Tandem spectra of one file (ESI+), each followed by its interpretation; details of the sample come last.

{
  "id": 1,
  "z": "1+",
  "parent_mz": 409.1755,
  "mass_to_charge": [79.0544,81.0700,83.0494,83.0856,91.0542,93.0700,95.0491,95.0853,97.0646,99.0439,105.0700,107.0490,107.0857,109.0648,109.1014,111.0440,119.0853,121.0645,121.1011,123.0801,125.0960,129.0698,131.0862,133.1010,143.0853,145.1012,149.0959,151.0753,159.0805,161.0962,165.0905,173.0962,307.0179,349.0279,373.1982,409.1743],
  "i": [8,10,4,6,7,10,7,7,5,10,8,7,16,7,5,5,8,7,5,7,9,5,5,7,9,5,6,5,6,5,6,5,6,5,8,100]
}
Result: Losses from the precursor: HCl to 373.1982. Small ions: 149.0959 C10H13O+, 145.1012 C11H13+, 143.0853 C11H11+, 133.1010 C10H13+, 129.0698 C10H9+, 125.0960 C8H13O+, 123.0801 C8H11O+, 121.1011 C9H13+, 121.0645 C8H9O+, 119.0853 C9H11+, 111.0440 C6H7O2+, 109.1014 C8H13+, 109.0648 C7H9O+, 107.0857 C8H11+, 107.0490 C7H7O+, 105.0700 C8H9+, 99.0439 C5H7O2+, 97.0646 C6H9O+, 95.0853 C7H11+, 95.0491 C6H7O+, 93.0700 C7H9+, 91.0542 C7H7+, 83.0856 C6H11+, 83.0494 C5H7O+, 81.0700 C6H9+, 79.0544 C6H7+. Often a marker: 91.0542 (benzyl or tropylium); isomers are possible. Tentative formulas, best first: C23H25N2O5+ (91% of fragment height). tR 9.5 min.

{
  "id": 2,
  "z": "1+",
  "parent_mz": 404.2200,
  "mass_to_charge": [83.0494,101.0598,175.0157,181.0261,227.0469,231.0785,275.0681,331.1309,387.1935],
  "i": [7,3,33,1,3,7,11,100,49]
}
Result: Likely metal adduct ion. (p = 0.57). tR 9.4 min.

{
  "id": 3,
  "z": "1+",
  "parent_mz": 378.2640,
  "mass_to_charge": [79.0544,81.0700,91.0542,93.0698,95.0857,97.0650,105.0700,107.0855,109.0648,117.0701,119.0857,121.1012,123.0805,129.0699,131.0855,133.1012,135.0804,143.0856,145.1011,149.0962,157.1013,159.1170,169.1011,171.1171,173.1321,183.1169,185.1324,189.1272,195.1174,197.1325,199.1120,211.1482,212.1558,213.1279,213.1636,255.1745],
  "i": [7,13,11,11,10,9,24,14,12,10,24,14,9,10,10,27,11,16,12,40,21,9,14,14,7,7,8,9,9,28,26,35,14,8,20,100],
  "ann": ["C6H7+","C6H9+","C7H7+","C7H9+","C7H11+","C6H9O+","C8H9+","C8H11+","C7H9O+","C9H9+","C9H11+","C9H13+","C8H11O+","C10H9+","C10H11+","C10H13+","C9H11O+","C11H11+","C11H13+","C10H13O+","C12H13+","C12H15+","C13H13+","C13H15+","C13H17+","C14H15+","C14H17+","C13H17O+","C15H15+","C15H17+","C14H15O+","","C16H20+•","","C16H21+",""]
}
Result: C22H36NO4+; most likely C22H32O4 as [M+NH4]+. No structure assigned. (p = 0.83). tR 9.6 min.

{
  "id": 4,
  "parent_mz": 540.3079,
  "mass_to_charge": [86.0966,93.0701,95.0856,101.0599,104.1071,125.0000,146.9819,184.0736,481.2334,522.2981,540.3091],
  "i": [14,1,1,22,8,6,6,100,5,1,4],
  "ann": ["C5H12N+","","","C5H9O2+","C5H14NO+","","C2H5NaO4P+","","C23H39NaO7P+","","C26H48NNaO7P+ precursor"]
}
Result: Ion formula probably C26H48NNaO7P+. (p = 0.63). tR 9.6 min.

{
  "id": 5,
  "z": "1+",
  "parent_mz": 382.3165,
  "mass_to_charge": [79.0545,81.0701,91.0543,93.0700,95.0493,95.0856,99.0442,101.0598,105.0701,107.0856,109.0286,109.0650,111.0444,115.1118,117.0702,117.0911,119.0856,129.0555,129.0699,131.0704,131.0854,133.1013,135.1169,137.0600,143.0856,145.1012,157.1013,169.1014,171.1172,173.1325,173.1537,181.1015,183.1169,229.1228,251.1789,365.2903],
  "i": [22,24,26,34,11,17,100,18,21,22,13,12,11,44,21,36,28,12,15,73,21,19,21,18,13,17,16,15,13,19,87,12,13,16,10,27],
  "ann": ["C6H7+","C6H9+","C7H7+","C7H9+","C6H7O+","C7H11+","C5H7O2+","C5H9O2+","C8H9+","C8H11+","C6H5O2+","C7H9O+","C6H7O2+","C7H15O+","C9H9+","C6H13O2+","C9H11+","C6H9O3+","C10H9+","C6H11O3+","C10H11+","C10H13+","C10H15+","C8H9O2+","C11H11+","C11H13+","C12H13+","","C13H15+","C13H17+","C10H21O2+","","","","","C19H41O6+"]
}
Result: C19H44NO6+; most likely C19H40O6 as [M+NH4]+. No structure assigned. Class: Organooxygen compounds. A better scan would help confirm this. (p = 0.92). tR 9.6 min.
Structure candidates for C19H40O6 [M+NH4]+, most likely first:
  5,8,11,14-tetramethyl-4,7,10,13,16-pentaoxaicosan-2-ol, CCCCOCC(C)OCC(C)OCC(C)OCC(C)OCC(C)O (42%)
  CCCCOC(C)COC(C)COC(C)COC(C)COC(C)CO (10%)
  CC(C)COC(C)COC(C)COC(C)COC(C)COC(C)CO (8%)
  other (40%)

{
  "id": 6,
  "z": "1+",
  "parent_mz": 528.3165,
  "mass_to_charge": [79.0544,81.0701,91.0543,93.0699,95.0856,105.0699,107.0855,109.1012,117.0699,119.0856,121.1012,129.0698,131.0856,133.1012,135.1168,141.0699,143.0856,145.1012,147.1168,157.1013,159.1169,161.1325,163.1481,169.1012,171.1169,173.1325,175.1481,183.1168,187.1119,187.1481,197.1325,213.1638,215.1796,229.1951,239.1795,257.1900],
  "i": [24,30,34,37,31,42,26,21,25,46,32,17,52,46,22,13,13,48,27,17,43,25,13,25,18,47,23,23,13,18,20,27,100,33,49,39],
  "ann": ["C6H7+","C6H9+","C7H7+","C7H9+","C7H11+","C8H9+","C8H11+","C8H13+","C9H9+","C9H11+","C9H13+","C10H9+","C10H11+","C10H13+","C10H15+","C11H9+","C11H11+","C11H13+","C11H15+","C12H13+","C12H15+","C12H17+","C12H19+","C13H13+","C13H15+","C13H17+","C13H19+","C14H15+","C13H15O+","C14H19+","C15H17+","C16H21+","C16H23+","C17H25+","C18H23+","C18H25O+"]
}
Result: Ion formula probably C27H46NO9+. (p = 0.60). tR 9.5 min.

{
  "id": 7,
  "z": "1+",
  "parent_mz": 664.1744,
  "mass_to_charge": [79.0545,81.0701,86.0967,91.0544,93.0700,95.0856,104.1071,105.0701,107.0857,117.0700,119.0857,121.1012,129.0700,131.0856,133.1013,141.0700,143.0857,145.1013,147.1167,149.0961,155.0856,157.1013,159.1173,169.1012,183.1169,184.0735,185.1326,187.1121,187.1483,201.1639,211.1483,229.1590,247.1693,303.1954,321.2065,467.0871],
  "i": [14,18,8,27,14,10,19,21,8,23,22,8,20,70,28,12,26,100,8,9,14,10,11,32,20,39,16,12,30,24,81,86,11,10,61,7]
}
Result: Small ions: 169.1012 C13H13+, 159.1173 C12H15+, 157.1013 C12H13+, 155.0856 C12H11+, 149.0961 C10H13O+, 147.1167 C11H15+, 145.1013 C11H13+, 143.0857 C11H11+, 141.0700 C11H9+, 133.1013 C10H13+, 131.0856 C10H11+, 129.0700 C10H9+, 121.1012 C9H13+, 119.0857 C9H11+, 117.0700 C9H9+, 107.0857 C8H11+, 105.0701 C8H9+, 104.1071 C5H14NO+, 95.0856 C7H11+, 93.0700 C7H9+, 91.0544 C7H7+, 86.0967 C5H12N+, 81.0701 C6H9+, 79.0545 C6H7+. Often a marker: 104.1071 (choline), 91.0544 (benzyl or tropylium); isomers are possible. Tentative formulas, best first: C26H34NO19+ (100% of fragment height). tR 9.5 min.

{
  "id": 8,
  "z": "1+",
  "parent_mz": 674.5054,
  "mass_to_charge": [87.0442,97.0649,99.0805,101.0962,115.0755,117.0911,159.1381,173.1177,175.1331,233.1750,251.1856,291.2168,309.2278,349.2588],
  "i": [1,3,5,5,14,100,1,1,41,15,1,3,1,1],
  "ann": ["","","C6H11O+","C6H13O+","C6H11O2+","C6H13O2+","","","C9H19O3+","C12H25O4+","","","",""]
}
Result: [M+NH4]+ of C33H68O12, probably PPG (11), CC(O)COC(C)COC(C)COC(C)COC(C)COC(C)COC(C)COC(C)COC(C)COC(C)COC(C)CO. Class: Organooxygen compounds. (p = 0.71). tR 9.4 min.
Structure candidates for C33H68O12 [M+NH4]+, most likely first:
  PPG (11), CC(O)COC(C)COC(C)COC(C)COC(C)COC(C)COC(C)COC(C)COC(C)COC(C)COC(C)CO (71%)
  other (29%)

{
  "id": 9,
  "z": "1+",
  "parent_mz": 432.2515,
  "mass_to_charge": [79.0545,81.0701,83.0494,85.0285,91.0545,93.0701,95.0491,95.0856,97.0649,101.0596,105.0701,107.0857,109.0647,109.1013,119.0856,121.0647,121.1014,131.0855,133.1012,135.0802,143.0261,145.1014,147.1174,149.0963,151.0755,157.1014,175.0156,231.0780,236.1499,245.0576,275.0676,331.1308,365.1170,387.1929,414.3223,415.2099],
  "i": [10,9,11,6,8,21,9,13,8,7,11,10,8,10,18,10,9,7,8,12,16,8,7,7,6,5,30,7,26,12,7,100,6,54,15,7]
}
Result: Losses from the precursor: C2H7N to 387.1929. Small ions: 157.1014 C12H13+, 151.0755 C9H11O2+, 149.0963 C10H13O+, 147.1174 C11H15+, 145.1014 C11H13+, 135.0802 C9H11O+, 133.1012 C10H13+, 131.0855 C10H11+, 121.1014 C9H13+, 121.0647 C8H9O+, 119.0856 C9H11+, 109.1013 C8H13+, 109.0647 C7H9O+, 107.0857 C8H11+, 105.0701 C8H9+, 101.0596 C5H9O2+, 97.0649 C6H9O+, 95.0856 C7H11+, 95.0491 C6H7O+, 93.0701 C7H9+, 91.0545 C7H7+, 85.0285 C4H5O2+, 83.0494 C5H7O+, 81.0701 C6H9+, 79.0545 C6H7+. Tentative formulas, best first: C21H39NO6P+ (95% of fragment height). tR 9.5 min.

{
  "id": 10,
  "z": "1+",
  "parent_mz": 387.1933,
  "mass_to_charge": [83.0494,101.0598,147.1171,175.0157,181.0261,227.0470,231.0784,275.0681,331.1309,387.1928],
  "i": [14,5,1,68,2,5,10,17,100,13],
  "ann": ["C5H7O+","C5H9O2+","","C8H8KO2+","","C12H12KO2+","C12H16KO2+","C13H16KO4+","C17H24KO4+","C21H32KO4+ precursor"]
}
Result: Ion formula probably C21H32KO4+. Another ion of the same compound would help confirm this. (p = 0.56). tR 9.4 min.

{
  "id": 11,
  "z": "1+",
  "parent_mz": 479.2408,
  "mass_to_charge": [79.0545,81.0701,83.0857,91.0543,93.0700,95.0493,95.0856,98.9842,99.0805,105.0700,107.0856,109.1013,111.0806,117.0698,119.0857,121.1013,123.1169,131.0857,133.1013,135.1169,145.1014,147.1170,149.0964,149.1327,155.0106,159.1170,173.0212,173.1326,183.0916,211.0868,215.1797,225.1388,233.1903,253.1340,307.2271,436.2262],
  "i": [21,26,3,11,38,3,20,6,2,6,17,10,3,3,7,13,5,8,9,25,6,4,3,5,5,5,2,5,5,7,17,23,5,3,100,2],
  "ann": ["C6H7+","C6H9+","","C7H7+","C7H9+","","C7H11+","H4O4P+","","C8H9+","C8H11+","C8H13+","","","C9H11+","C9H13+","C9H15+","C10H11+","C10H13+","C10H15+","C11H13+","C11H15+","","C11H17+","C3H8O5P+","C12H15+","","C13H17+","","","C16H23+","","C16H25O+","","C19H31O3+",""]
}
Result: Likely the lipid LPG 16:3 (C22H39O9P, [M+H]+). (p = 0.87). tR 9.4 min.

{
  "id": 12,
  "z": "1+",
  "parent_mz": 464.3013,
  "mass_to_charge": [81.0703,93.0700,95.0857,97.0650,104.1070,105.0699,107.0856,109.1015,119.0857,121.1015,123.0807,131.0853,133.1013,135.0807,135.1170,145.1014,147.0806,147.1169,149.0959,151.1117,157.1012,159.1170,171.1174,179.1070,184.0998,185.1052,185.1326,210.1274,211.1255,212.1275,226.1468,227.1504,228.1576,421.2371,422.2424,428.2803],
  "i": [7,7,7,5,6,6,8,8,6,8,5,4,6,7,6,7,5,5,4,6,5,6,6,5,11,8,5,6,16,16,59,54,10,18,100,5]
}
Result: Ion formula probably C26H42NO6+. tR 9.4 min.

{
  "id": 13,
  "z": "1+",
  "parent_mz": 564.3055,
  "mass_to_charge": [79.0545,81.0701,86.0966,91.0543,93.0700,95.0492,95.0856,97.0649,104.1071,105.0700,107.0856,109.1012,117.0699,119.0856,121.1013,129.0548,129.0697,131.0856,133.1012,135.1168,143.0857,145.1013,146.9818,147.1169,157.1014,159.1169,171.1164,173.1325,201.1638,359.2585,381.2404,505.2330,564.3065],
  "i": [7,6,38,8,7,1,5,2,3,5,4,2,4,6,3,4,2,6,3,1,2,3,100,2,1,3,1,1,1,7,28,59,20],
  "ann": ["C6H7+","C6H9+","C5H12N+","C7H7+","C7H9+","","C7H11+","","","C8H9+","","","C9H9+","C9H11+","","","","C10H11+","","","","","C2H5NaO4P+","","","","","","","C23H35O3+","","C25H39NaO7P+","C28H48NNaO7P+ precursor"]
}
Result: Likely the lipid LPC 20:5 (C28H48NO7P, [M+Na]+). (p = 0.81). tR 9.5 min.

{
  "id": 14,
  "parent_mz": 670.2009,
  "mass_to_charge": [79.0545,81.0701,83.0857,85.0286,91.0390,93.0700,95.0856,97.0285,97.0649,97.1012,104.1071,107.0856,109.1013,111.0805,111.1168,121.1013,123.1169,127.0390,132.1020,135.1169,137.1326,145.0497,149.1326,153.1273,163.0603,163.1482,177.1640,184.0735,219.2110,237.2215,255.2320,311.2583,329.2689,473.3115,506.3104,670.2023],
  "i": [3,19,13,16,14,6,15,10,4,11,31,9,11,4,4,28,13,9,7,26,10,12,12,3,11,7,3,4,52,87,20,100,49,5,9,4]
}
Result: Tentative formulas, best first: C26H40NO17S+ (100% of fragment height). Assuming C26H40NO17S+: main product ions: 311.2583 C19H35O3+, 255.2320 C16H31O2+, 237.2215 C16H29O+, 219.2110 C16H27+, 163.1482 C12H19+, 163.0603 C6H11O5+, 149.1326 C11H17+, 145.0497 C6H9O4+, 137.1326 C10H17+, 135.1169 C10H15+, 127.0390 C6H7O3+, 123.1169 C9H15+, 121.1013 C9H13+, 111.1168 C8H15+, 109.1013 C8H13+, 107.0856 C8H11+, 97.1012 C7H13+, 97.0649 C6H9O+, 97.0285 C5H5O2+, 95.0856 C7H11+, 93.0700 C7H9+, 91.0390 C3H7O3+, 85.0286 C4H5O2+, 83.0857 C6H11+, 81.0701 C6H9+. tR 9.5 min.

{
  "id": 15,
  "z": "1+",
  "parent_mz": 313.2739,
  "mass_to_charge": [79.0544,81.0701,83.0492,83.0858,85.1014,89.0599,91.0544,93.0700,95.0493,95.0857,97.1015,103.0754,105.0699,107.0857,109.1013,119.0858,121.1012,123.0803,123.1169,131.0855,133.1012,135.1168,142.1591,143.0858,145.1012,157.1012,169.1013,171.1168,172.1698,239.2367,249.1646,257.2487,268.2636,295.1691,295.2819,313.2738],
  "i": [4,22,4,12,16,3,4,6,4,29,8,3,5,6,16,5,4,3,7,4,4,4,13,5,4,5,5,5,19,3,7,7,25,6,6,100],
  "ann": ["C6H7+","C6H9+","C5H7O+","C6H11+","C6H13+","","C7H7+","C7H9+","C6H7O+","C7H11+","C7H13+","C5H11O2+","C8H9+","C8H11+","C8H13+","C9H11+","C9H13+","C8H11O+","C9H15+","C10H11+","C10H13+","C10H15+","","","C11H13+","","","","","C16H31O+","","C16H33O2+","","","","C19H37O3+ precursor"]
}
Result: Ion formula probably C19H37O3+. (p = 0.88). tR 9.5 min.

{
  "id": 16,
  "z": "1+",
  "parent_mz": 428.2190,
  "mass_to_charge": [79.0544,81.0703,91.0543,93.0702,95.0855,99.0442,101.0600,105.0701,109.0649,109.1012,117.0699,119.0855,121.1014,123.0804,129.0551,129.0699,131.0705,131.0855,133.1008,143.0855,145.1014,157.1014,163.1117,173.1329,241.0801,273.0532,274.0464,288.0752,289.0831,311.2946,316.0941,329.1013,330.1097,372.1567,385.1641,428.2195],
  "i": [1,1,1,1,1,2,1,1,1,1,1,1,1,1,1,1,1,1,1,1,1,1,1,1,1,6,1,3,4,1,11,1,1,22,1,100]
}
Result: Losses from the precursor: C4H8 to 372.1567. Small ions: 131.0705 C6H11O3+, 99.0442 C5H7O2+. Tentative formulas, best first: C23H30N3O5+ (88% of fragment height). tR 9.6 min.

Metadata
Source given for the study: Ocean Environmental Samples
Mass spectrometer: Q Exactive
Method: Q Exactive
Study: 220420 EcoHABMBARI0421 EnvMetabOrbi
Repository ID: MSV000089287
